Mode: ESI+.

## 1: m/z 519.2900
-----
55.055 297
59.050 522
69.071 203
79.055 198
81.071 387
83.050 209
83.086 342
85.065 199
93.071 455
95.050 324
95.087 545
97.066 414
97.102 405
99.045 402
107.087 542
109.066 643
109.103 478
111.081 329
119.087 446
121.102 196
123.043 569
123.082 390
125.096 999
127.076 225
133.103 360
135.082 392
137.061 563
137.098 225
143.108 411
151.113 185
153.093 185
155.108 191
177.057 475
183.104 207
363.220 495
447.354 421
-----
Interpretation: Fragments with one fitting formula: 155.108 C9H15O2+, 151.113 C10H15O+, 127.076 C7H11O2+, 121.102 C9H13+, 111.081 C7H11O+, 109.103 C8H13+, 109.066 C7H9O+, 107.087 C8H11+, 99.045 C5H7O2+, 97.102 C7H13+, 97.066 C6H9O+, 95.087 C7H11+, 93.071 C7H9+, 83.086 C6H11+, 81.071 C6H9+, 79.055 C6H7+, 69.071 C5H9+, 59.050 C3H7O+, 55.055 C4H7+. tR 4.6 min.

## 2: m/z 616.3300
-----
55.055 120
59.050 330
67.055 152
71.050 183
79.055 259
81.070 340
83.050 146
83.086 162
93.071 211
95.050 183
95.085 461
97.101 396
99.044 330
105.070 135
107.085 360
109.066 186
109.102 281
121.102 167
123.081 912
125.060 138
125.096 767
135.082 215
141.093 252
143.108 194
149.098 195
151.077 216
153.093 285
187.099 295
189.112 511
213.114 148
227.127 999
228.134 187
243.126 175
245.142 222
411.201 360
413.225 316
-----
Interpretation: Fragments with one fitting formula: 121.102 C9H13+, 109.102 C8H13+, 109.066 C7H9O+, 107.085 C8H11+, 105.070 C8H9+, 97.101 C7H13+, 95.085 C7H11+, 95.050 C6H7O+, 93.071 C7H9+, 83.086 C6H11+, 81.070 C6H9+, 79.055 C6H7+, 67.055 C5H7+, 59.050 C3H7O+, 55.055 C4H7+. tR 4.6 min.

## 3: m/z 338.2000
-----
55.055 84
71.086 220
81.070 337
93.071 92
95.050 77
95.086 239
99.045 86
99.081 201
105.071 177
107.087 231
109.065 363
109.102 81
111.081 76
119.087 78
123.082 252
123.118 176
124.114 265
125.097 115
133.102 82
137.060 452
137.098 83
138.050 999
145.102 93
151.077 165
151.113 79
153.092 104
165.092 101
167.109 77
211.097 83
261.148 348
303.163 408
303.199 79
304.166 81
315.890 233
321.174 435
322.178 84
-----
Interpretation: Mass differences fit NH3 to 321.174, H2O + NH3 to 303.163. Fragments with one fitting formula: 145.102 C11H13+, 133.102 C10H13+, 123.118 C9H15+, 111.081 C7H11O+, 109.102 C8H13+, 107.087 C8H11+, 105.071 C8H9+, 99.081 C6H11O+, 95.086 C7H11+, 93.071 C7H9+, 81.070 C6H9+, 71.086 C5H11+, 55.055 C4H7+. Tentative formulas, best first: C15H32NO5S+ (score 0.25, explains 76%). tR 4.6 min.

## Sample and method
Organism: Homo sapiens
Instrument: Q Exactive
Preparation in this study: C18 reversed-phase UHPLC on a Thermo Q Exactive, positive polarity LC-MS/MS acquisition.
Material: feces
Method: C18 RP-UHPLC, positive mode, Q Exactive
Dataset: ONR HumanStudy
Tags: Sleep
Accession: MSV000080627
